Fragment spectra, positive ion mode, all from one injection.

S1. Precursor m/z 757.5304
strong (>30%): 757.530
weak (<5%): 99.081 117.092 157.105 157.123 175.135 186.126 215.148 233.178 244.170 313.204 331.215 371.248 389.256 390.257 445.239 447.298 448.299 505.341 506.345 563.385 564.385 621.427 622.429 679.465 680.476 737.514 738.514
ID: Best ion formula, uncertain: C42H75N2NaO6P+. This ion alone may not settle the call. Observed at 564 s.

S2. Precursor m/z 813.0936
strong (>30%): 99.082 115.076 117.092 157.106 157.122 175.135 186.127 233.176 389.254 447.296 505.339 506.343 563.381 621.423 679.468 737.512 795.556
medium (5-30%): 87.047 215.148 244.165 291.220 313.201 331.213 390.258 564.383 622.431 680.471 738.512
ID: Fragments with one fitting formula: 117.092 C6H13O2+, 115.076 C6H11O2+. Observed at 590 s.

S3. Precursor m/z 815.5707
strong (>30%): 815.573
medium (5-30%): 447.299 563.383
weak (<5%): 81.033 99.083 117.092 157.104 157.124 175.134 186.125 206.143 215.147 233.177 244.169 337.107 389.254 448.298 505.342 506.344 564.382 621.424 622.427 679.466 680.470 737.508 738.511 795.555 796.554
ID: Fragments with one fitting formula: 117.092 C6H13O2+. Observed at 587 s.

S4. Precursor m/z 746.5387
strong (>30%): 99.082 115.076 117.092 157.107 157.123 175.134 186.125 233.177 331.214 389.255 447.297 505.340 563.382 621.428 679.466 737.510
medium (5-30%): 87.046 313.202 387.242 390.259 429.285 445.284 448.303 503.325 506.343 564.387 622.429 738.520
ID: Fragments with one fitting formula: 157.123 C9H17O2+, 117.092 C6H13O2+, 115.076 C6H11O2+. Observed at 567 s.

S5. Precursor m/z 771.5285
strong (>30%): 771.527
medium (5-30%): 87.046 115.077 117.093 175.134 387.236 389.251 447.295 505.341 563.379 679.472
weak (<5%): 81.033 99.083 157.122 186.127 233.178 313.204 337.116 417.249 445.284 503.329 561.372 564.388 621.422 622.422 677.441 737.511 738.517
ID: No annotation. Observed at 584 s.

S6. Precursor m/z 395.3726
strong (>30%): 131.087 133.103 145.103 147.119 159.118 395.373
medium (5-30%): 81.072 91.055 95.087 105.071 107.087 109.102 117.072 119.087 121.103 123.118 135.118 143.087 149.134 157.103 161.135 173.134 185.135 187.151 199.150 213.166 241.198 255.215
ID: Fragments with one fitting formula: 143.087 C11H11+, 119.087 C9H11+, 109.102 C8H13+, 105.071 C8H9+. Observed at 554 s.

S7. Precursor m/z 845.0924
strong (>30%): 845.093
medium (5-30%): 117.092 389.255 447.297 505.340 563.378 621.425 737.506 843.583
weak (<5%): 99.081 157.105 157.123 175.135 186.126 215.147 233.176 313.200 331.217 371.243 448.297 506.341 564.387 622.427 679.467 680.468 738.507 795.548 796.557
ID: Fragments with one fitting formula: 117.092 C6H13O2+, 99.081 C6H11O+. Observed at 603 s.

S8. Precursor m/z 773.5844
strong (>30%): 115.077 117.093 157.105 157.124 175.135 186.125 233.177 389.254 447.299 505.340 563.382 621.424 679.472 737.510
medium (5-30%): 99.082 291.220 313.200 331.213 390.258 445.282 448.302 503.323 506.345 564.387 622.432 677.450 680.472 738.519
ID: No annotation. Observed at 578 s.

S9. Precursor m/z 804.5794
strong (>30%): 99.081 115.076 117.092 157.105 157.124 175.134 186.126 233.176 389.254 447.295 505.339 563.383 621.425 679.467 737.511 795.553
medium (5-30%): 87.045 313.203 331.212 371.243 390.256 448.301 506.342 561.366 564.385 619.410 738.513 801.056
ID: Fragments with one fitting formula: 115.076 C6H11O2+, 99.081 C6H11O+. Observed at 592 s.

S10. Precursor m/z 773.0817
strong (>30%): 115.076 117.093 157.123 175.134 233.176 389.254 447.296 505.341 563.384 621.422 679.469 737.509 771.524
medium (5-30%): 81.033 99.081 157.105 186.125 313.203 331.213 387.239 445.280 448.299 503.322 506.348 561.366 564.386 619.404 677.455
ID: Fragments with one fitting formula: 115.076 C6H11O2+, 99.081 C6H11O+. Observed at 580 s.

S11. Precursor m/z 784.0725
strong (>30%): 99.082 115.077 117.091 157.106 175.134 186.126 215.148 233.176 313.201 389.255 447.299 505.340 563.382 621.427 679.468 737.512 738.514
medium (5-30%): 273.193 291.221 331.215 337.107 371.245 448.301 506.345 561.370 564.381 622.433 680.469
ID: Fragments with one fitting formula: 117.091 C6H13O2+. Observed at 575 s.

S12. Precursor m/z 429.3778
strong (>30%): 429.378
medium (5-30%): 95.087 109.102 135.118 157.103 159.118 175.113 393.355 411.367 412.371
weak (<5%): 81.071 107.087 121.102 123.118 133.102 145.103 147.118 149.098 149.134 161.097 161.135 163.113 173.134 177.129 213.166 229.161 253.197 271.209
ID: Mass differences fit H2O to 411.367, 2 H2O to 393.355. Fragments with one fitting formula: 163.113 C11H15O+, 135.118 C10H15+, 121.102 C9H13+, 109.102 C8H13+. Observed at 565 s.

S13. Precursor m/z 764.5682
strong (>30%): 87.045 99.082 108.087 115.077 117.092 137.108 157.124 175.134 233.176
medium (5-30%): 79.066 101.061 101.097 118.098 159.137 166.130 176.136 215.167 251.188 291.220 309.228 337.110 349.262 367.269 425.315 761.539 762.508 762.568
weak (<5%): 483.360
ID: Fragments with one fitting formula: 137.108 C8H13N2+, 101.061 C5H9O2+. Observed at 577 s.

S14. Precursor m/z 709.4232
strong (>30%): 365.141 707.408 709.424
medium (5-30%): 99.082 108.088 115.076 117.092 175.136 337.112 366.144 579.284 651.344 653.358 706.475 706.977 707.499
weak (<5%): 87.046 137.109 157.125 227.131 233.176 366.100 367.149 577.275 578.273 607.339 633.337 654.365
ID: Mass differences fit C4H8 to 653.358. Fragments with one fitting formula: 115.076 C6H11O2+. Observed at 559 s.

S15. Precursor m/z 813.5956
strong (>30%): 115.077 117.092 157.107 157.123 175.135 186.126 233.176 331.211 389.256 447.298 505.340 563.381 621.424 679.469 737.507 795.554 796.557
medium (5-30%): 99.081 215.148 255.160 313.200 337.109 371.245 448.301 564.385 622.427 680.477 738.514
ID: Fragments with one fitting formula: 157.123 C9H17O2+, 117.092 C6H13O2+, 99.081 C6H11O+. Observed at 589 s.

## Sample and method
Sample origin: Homo sapiens
Instrument: maXis
Preparation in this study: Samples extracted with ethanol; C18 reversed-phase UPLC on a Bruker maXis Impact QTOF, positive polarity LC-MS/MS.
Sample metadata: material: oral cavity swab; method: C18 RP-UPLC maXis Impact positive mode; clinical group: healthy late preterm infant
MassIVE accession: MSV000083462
